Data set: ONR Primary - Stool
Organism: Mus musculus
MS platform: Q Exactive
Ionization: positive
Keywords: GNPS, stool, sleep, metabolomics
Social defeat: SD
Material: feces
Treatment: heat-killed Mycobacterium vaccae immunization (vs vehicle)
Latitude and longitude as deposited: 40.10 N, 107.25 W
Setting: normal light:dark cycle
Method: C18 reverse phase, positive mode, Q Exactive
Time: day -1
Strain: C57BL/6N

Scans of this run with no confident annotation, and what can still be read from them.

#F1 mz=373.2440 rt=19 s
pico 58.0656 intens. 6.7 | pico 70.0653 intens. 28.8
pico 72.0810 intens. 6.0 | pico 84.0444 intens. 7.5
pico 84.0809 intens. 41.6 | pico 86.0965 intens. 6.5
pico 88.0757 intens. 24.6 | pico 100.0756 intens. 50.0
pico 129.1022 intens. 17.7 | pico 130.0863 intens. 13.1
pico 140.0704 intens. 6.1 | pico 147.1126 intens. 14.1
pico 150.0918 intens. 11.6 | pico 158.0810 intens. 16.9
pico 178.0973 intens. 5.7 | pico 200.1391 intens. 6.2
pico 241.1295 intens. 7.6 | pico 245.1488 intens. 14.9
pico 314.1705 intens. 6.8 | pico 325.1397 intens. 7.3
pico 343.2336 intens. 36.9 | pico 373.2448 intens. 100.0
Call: Best ion formula, uncertain: C17H33N4O5+.
Peak assignments: 373.2448: C17H33N4O5+ precursor | 343.2336: C16H31N4O4+ | 314.1705: C14H24N3O5+ | 245.1488: C11H21N2O4+ | 241.1295: C10H17N4O3+ | 200.1391: C9H18N3O2+ | 178.0973: C9H12N3O+ | 158.0810: C7H12NO3+ | 150.0918: C9H12NO+ | 147.1126: C6H15N2O2+ | 140.0704: C7H10NO2+ | 130.0863: C6H12NO2+ | 129.1022: C6H13N2O+ | 100.0756: C5H10NO+ | 88.0757: C4H10NO+ | 86.0965: C5H12N+ | 84.0809: C5H10N+ | 84.0444: C4H6NO+ | 72.0810: C4H10N+ | 70.0653: C4H8N+ | 58.0656: C3H8N+

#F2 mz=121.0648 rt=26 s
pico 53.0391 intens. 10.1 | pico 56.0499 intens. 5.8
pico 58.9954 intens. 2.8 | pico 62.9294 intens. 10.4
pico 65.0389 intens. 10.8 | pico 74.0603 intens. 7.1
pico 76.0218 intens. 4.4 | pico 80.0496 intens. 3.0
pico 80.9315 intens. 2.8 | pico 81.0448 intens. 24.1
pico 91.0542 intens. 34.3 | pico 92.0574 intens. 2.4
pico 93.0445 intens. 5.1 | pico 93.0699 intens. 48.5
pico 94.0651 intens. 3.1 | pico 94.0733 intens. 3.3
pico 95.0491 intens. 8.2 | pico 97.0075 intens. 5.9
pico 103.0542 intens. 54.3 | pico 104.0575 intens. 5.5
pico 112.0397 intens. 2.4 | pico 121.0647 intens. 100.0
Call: Ion formula C8H9O+; adduct and structure open. A better scan would help confirm this.
Peak assignments: 121.0647: C8H9O+ precursor | 103.0542: C8H7+ | 95.0491: C6H7O+ | 93.0699: C7H9+ | 91.0542: C7H7+ | 65.0389: C5H5+ | 53.0391: C4H5+

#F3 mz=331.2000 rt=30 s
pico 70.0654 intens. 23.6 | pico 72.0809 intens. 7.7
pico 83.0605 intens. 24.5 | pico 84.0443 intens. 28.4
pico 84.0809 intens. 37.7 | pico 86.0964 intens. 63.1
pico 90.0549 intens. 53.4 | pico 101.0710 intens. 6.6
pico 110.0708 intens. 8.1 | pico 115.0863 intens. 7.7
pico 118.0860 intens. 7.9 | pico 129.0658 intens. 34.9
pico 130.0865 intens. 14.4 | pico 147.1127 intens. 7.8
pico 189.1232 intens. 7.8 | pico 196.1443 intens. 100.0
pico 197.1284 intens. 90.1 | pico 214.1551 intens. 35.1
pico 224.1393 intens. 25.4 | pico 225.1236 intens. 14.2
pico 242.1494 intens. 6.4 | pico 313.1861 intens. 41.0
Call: By mass alone: 147.1127 C6H15N2O2+, 130.0865 C6H12NO2+, 129.0658 C5H9N2O2+, 118.0860 C5H12NO2+, 115.0863 C5H11N2O+, 110.0708 C5H8N3+, 101.0710 C4H9N2O+, 90.0549 C3H8NO2+, 86.0964 C5H12N+, 84.0809 C5H10N+, 84.0443 C4H6NO+, 83.0605 C4H7N2+, 72.0809 C4H10N+, 70.0654 C4H8N+. Often a marker: 86.0964 (leucine or isoleucine immonium), 84.0809 (lysine or pipecolate immonium), 84.0443 (glutamate or glutamine fragment); isomers are possible. No confident formula. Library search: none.

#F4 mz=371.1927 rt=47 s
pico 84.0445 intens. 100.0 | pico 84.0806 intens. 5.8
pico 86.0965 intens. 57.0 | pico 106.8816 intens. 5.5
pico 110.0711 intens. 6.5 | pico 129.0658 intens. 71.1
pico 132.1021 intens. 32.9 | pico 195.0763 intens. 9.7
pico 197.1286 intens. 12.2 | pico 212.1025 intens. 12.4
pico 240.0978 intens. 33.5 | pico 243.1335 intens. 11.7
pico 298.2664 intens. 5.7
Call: Ion C16H27N4O6+, likely [M+H]+ of C16H26N4O6; structure open.
Peak assignments: 243.1335: C11H19N2O4+ | 240.0978: C10H14N3O4+ | 212.1025: C9H14N3O3+ | 197.1286: C10H17N2O2+ | 195.0763: C9H11N2O3+ | 132.1021: C6H14NO2+ | 129.0658: C5H9N2O2+ | 110.0711: C5H8N3+ | 86.0965: C5H12N+ | 84.0806: C5H10N+ | 84.0445: C4H6NO+
Structure candidates for C16H26N4O6 [M+H]+, most likely first: 9% CC(C)CC(NC(=O)C(CCC(N)=O)NC(=O)C1CCC(=O)N1)C(=O)O (in silico) | 3% CCC(C)C(NC(=O)C(CCC(N)=O)NC(=O)C1CCC(=O)N1)C(=O)O (in silico) | 88% something else

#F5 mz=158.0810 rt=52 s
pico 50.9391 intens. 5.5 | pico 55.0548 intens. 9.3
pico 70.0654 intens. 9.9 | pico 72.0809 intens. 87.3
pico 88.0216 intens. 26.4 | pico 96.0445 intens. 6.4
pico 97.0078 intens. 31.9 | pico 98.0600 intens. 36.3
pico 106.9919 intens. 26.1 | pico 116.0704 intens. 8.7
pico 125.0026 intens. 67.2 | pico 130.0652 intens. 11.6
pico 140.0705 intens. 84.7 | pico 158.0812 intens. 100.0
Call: Ion formula C7H12NO3+; adduct and structure open. A better scan would help confirm this.
Peak assignments: 158.0812: C7H12NO3+ precursor | 140.0705: C7H10NO2+ | 116.0704: C5H10NO2+ | 98.0600: C5H8NO+ | 96.0445: C5H6NO+ | 72.0809: C4H10N+ | 70.0654: C4H8N+ | 55.0548: C4H7+

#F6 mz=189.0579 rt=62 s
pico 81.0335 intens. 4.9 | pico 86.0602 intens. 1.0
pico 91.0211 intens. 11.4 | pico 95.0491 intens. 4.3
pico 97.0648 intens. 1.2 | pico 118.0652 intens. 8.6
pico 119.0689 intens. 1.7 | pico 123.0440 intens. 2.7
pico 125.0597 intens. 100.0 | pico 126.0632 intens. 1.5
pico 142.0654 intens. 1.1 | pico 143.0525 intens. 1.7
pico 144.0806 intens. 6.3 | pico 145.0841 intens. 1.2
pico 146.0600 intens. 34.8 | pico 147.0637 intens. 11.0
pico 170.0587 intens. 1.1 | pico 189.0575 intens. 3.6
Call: By mass alone: 125.0597 C7H9O2+. No confident formula. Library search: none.

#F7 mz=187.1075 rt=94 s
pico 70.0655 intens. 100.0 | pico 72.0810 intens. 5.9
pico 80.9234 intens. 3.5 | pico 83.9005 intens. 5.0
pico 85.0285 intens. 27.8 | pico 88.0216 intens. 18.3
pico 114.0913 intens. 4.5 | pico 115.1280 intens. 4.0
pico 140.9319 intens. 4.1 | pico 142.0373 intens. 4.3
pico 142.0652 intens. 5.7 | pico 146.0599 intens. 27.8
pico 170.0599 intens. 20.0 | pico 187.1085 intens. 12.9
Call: Ion C8H15N2O3+, likely [M+H]+ of C8H14N2O3; structure open. Class: Carboxylic acids and derivatives.
Peak assignments: 187.1085: C8H15N2O3+ precursor | 114.0913: C6H12NO+ | 85.0285: C4H5O2+ | 72.0810: C4H10N+ | 70.0655: C4H8N+
Structure candidates for C8H14N2O3 [M+H]+, most likely first: 41% H-pro-ala-oh, CC(NC(=O)C1CCCN1)C(=O)O | 59% something else

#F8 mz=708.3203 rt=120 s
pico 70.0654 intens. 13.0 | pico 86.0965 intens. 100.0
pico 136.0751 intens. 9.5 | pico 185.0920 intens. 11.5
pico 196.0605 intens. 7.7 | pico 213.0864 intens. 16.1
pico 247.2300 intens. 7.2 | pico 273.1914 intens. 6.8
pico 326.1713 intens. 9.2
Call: By mass alone: 86.0965 C5H12N+, 70.0654 C4H8N+. Often a marker: 86.0965 (leucine or isoleucine immonium); isomers are possible. No confident formula. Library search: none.

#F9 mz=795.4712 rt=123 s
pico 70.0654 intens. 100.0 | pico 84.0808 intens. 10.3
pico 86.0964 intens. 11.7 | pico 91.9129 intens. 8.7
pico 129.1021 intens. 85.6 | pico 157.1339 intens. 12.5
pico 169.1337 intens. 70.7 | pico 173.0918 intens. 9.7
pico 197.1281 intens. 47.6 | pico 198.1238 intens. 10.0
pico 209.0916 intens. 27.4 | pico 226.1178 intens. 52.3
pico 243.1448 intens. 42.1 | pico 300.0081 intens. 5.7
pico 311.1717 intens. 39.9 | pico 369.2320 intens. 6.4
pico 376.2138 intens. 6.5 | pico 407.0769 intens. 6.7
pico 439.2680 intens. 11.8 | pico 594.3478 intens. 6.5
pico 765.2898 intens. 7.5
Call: Ion C36H63N10O10+, likely [M+H]+ of C36H62N10O10; structure open. Class: Polypeptides.
Peak assignments: 243.1448: C10H19N4O3+ | 226.1178: C10H16N3O3+ | 209.0916: C10H13N2O3+ | 198.1238: C9H16N3O2+ | 197.1281: C10H17N2O2+ | 173.0918: C7H13N2O3+ | 169.1337: C9H17N2O+ | 157.1339: C8H17N2O+ | 129.1021: C6H13N2O+ | 86.0964: C5H12N+ | 84.0808: C5H10N+ | 70.0654: C4H8N+

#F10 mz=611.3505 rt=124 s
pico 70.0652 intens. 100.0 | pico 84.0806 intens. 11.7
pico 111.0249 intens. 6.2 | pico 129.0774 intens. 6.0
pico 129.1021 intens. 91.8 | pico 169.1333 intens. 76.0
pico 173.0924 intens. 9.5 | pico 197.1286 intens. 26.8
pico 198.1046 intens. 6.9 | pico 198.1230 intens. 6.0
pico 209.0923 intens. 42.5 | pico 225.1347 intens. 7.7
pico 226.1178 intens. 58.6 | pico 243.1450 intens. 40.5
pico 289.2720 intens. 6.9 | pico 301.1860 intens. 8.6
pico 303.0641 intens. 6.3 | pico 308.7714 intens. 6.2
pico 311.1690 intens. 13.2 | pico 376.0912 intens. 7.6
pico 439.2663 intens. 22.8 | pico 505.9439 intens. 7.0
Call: Best ion formula, uncertain: C27H47N8O8+.
Peak assignments: 439.2663: C20H35N6O5+ | 311.1690: C13H27O8+ | 303.0641: C19H11O4+ | 301.1860: C13H25N4O4+ | 243.1450: C10H19N4O3+ | 226.1178: C10H16N3O3+ | 225.1347: C10H17N4O2+ | 209.0923: C10H13N2O3+ | 198.1230: C9H16N3O2+ | 197.1286: C10H17N2O2+ | 173.0924: C7H13N2O3+ | 169.1333: C9H17N2O+ | 129.1021: C6H13N2O+ | 129.0774: C4H9N4O+ | 84.0806: C5H10N+ | 70.0652: C4H8N+
Structure candidates for C27H46N8O8 [M+H]+, most likely first: 8% CC(C)C(NC(=O)C1CCCN1)C(=O)NC(CC(N)=O)C(=O)NC(CCCCN)C(=O)N1CCCC1C(=O)NCC(=O)O | 3% CC(C)C(NC(=O)C1CCCN1C(=O)C(CC(N)=O)NC(=O)C(CCCCN)NC(=O)C1CCCN1)C(=O)NCC(=O)O (in silico) | 89% something else

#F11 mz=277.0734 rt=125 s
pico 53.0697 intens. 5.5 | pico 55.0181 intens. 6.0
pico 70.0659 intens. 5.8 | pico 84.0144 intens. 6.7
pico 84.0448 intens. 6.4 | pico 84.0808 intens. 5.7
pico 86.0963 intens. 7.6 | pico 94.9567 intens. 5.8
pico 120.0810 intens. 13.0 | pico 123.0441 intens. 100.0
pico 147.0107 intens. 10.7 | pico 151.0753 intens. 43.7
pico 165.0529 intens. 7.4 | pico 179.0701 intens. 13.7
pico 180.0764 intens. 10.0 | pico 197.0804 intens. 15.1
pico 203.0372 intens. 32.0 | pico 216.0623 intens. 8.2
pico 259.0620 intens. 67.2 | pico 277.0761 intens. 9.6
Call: Reads as metal adduct ion.

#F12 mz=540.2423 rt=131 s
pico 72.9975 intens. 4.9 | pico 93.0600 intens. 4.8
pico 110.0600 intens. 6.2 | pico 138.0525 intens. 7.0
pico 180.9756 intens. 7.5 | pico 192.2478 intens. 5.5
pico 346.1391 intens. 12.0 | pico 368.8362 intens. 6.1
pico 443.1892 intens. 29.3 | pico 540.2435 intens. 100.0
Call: Ion C25H35N5NaO7+, likely [M+Na]+ of C25H35N5O7; structure open. A better scan would help confirm this.
Peak assignments: 540.2435: C25H35N5NaO7+ precursor | 443.1892: C20H28N4NaO6+ | 346.1391: C17H20N3O5+ | 138.0525: C5H9NNaO2+ | 110.0600: C6H8NO+
Structure candidates for C25H35N5O7 [M+Na]+, most likely first: 19% O=C1CCC(C(=O)N2CCCC2C(=O)N2CCCC2C(=O)N2CCCC2C(=O)N2CCCC2C(=O)O)N1 (in silico) | 81% something else

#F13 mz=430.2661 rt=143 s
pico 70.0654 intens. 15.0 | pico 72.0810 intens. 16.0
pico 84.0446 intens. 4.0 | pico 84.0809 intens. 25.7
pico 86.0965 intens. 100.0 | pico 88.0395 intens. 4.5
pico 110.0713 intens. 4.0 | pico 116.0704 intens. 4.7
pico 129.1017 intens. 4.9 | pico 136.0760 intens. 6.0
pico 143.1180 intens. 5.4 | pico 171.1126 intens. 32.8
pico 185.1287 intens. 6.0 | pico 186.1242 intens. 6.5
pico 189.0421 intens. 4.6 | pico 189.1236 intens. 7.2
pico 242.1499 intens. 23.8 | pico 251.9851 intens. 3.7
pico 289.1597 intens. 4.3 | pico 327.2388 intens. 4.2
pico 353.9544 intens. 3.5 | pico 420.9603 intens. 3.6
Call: Best ion formula, uncertain: C19H36N5O6+.
Peak assignments: 327.2388: C16H31N4O3+ | 242.1499: C11H20N3O3+ | 189.1236: C8H17N2O3+ | 186.1242: C8H16N3O2+ | 185.1287: C9H17N2O2+ | 171.1126: C8H15N2O2+ | 143.1180: C7H15N2O+ | 136.0760: C8H10NO+ | 129.1017: C6H13N2O+ | 116.0704: C5H10NO2+ | 88.0395: C3H6NO2+ | 86.0965: C5H12N+ | 84.0809: C5H10N+ | 72.0810: C4H10N+ | 70.0654: C4H8N+

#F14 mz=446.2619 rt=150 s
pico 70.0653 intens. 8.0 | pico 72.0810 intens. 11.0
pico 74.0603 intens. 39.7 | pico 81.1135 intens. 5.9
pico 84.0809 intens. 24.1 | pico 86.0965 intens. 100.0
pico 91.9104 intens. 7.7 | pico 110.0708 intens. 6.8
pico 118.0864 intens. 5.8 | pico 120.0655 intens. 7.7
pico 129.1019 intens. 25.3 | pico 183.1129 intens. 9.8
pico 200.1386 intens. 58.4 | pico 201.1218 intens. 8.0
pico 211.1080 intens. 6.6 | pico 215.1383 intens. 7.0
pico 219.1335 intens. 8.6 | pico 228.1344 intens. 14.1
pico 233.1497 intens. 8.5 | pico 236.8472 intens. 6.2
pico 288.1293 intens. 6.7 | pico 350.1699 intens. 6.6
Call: Ion C19H36N5O7+, likely [M+H]+ of C19H35N5O7; structure open.
Peak assignments: 350.1699: C17H24N3O5+ | 288.1293: C10H18N5O5+ | 233.1497: C10H21N2O4+ | 228.1344: C10H18N3O3+ | 219.1335: C9H19N2O4+ | 215.1383: C10H19N2O3+ | 211.1080: C10H15N2O3+ | 200.1386: C9H18N3O2+ | 183.1129: C9H15N2O2+ | 129.1019: C6H13N2O+ | 120.0655: C4H10NO3+ | 118.0864: C5H12NO2+ | 110.0708: C5H8N3+ | 86.0965: C5H12N+ | 84.0809: C5H10N+ | 74.0603: C3H8NO+ | 72.0810: C4H10N+ | 70.0653: C4H8N+

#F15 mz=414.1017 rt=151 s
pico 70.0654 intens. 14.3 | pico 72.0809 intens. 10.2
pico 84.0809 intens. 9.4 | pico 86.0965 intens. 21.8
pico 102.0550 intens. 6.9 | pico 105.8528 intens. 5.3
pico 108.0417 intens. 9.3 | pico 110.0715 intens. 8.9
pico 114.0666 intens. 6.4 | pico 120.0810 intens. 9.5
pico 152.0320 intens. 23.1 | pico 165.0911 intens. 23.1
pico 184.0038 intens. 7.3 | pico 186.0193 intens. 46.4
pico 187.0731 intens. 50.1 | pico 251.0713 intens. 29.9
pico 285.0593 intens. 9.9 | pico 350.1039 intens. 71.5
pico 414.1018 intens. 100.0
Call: Neutral losses: C5H7NO3 to 285.0593. By mass alone: 120.0810 C8H10N+, 110.0715 C5H8N3+, 102.0550 C4H8NO2+, 86.0965 C5H12N+, 84.0809 C5H10N+, 72.0809 C4H10N+, 70.0654 C4H8N+. Often a marker: 86.0965 (leucine or isoleucine immonium), 70.0654 (proline immonium); isomers are possible. No confident formula. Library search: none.

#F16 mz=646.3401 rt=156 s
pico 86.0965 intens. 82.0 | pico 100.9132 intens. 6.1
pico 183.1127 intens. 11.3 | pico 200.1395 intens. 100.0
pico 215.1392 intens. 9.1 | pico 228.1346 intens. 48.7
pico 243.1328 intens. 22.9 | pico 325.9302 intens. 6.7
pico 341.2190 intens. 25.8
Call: Best ion formula, uncertain: C27H48N7O11+.
Peak assignments: 341.2190: C16H29N4O4+ | 228.1346: C10H18N3O3+ | 215.1392: C10H19N2O3+ | 200.1395: C9H18N3O2+ | 183.1127: C9H15N2O2+ | 86.0965: C5H12N+

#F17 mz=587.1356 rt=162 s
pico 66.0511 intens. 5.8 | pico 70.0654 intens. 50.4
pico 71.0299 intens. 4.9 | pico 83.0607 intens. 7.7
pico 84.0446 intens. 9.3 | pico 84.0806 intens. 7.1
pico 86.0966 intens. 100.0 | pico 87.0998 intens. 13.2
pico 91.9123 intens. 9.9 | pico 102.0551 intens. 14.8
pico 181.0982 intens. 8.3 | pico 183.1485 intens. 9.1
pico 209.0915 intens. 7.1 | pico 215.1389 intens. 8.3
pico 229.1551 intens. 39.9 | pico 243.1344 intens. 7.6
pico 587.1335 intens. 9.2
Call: By mass alone: 102.0551 C4H8NO2+, 86.0966 C5H12N+, 84.0806 C5H10N+, 84.0446 C4H6NO+, 83.0607 C4H7N2+, 70.0654 C4H8N+. Often a marker: 86.0966 (leucine or isoleucine immonium), 70.0654 (proline immonium); isomers are possible. No confident formula. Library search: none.

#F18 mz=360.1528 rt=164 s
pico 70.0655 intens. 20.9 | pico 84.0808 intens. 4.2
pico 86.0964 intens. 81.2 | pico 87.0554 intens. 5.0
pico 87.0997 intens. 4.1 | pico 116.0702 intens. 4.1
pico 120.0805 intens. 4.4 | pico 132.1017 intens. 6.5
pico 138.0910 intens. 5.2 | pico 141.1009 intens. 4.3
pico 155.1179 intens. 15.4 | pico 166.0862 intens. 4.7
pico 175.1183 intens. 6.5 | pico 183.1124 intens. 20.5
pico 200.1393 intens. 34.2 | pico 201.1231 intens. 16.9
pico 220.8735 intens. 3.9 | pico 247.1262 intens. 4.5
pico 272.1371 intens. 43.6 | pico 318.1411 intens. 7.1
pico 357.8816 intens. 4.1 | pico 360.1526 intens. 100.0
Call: Best ion formula, uncertain: C16H23N3NaO5+. Another ion of the same compound would help confirm this.
Peak assignments: 360.1526: C16H23N3NaO5+ precursor | 318.1411: C14H21N3NaO4+ | 272.1371: C13H19N3NaO2+ | 201.1231: C9H17N2O3+ | 200.1393: C9H18N3O2+ | 183.1124: C9H15N2O2+ | 166.0862: C9H12NO2+ | 155.1179: C8H15N2O+ | 138.0910: C8H12NO+ | 132.1017: C6H14NO2+ | 120.0805: C8H10N+ | 116.0702: C5H10NO2+ | 87.0554: C3H7N2O+ | 86.0964: C5H12N+ | 84.0808: C5H10N+ | 70.0655: C4H8N+

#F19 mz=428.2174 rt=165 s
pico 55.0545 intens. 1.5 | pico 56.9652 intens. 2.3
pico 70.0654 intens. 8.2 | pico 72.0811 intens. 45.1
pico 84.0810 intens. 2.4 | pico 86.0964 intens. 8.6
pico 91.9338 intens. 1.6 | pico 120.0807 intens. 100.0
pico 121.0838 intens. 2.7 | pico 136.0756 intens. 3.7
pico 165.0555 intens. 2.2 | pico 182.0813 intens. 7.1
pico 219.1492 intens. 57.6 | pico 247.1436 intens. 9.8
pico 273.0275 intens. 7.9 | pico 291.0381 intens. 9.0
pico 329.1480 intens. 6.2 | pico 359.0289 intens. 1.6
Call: Tentatively Val-Phe-Tyr, CC(C)C(N)C(=O)NC(Cc1ccccc1)C(=O)NC(Cc1ccc(O)cc1)C(=O)O or a related isomer (C23H29N3O5, [M+H]+). Class: Polypeptides.
Peak assignments: 329.1480: C18H21N2O4+ | 247.1436: C14H19N2O2+ | 219.1492: C13H19N2O+ | 182.0813: C9H12NO3+ | 120.0807: C8H10N+ | 86.0964: C5H12N+ | 72.0811: C4H10N+ | 70.0654: C4H8N+
Structure candidates for C23H29N3O5 [M+H]+, most likely first: 63% Val-Phe-Tyr, CC(C)C(N)C(=O)NC(Cc1ccccc1)C(=O)NC(Cc1ccc(O)cc1)C(=O)O | 9% Phe-Val-Tyr, CC(C)C(NC(=O)C(N)Cc1ccccc1)C(=O)NC(Cc1ccc(O)cc1)C(=O)O | 28% something else

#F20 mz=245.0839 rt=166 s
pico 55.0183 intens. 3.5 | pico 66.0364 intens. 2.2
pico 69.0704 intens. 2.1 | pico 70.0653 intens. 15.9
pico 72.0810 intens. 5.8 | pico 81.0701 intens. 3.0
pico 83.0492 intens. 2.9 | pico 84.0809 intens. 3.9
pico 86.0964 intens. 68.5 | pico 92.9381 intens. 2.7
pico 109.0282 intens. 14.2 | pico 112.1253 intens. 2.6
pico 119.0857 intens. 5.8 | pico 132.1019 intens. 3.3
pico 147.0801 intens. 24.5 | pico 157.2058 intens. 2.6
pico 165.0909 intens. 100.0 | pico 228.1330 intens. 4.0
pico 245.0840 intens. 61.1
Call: By mass alone: 119.0857 C9H11+, 109.0282 C6H5O2+. No confident formula. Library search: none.

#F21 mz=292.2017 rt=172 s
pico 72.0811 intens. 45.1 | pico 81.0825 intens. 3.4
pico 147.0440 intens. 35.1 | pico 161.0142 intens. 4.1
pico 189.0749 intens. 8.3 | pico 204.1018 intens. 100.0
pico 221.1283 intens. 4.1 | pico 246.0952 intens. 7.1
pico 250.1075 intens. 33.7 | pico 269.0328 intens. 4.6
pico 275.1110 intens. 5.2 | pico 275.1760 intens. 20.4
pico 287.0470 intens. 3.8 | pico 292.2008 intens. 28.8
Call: Ion C16H26N3O2+, likely [M+H]+ of C16H25N3O2; structure open.
Peak assignments: 292.2008: C16H26N3O2+ precursor | 275.1760: C16H23N2O2+ | 221.1283: C12H17N2O2+ | 204.1018: C12H14NO2+ | 147.0440: C9H7O2+ | 72.0811: C4H10N+
Structure candidates for C16H25N3O2 [M+H]+, most likely first: 17% p-Coumaroyl spermidine, NCCCNCCCCNC(=O)C=Cc1ccc(O)cc1 | 7% NCCCCNCCCNC(=O)C=Cc1ccc(O)cc1 (in silico) | 3% NCCCCNCCCNC(=O)C=Cc1cccc(O)c1 (in silico) | 73% something else

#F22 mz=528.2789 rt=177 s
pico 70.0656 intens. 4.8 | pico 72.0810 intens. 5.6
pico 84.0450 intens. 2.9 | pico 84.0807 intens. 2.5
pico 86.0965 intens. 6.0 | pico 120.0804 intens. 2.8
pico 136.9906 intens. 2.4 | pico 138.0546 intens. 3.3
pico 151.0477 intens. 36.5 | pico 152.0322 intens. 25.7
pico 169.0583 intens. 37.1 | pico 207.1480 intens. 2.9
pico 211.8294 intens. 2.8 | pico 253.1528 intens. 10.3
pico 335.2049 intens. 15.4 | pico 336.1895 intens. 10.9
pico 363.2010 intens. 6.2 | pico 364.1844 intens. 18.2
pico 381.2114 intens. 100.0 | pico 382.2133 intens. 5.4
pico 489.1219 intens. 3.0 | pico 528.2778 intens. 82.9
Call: Ion C25H39N5NaO6+, likely [M+Na]+ of C25H39N5O6; structure open. Class: Polypeptides.
Peak assignments: 528.2778: C25H39N5NaO6+ precursor | 381.2114: C16H30N4NaO5+ | 364.1844: C16H27N3NaO5+ | 336.1895: C15H27N3NaO4+ | 335.2049: C15H28N4NaO3+ | 253.1528: C11H22N2NaO3+ | 169.0583: C5H10N2NaO3+ | 152.0322: C5H7NNaO3+ | 151.0477: C5H8N2NaO2+ | 86.0965: C5H12N+ | 72.0810: C4H10N+ | 70.0656: C4H8N+
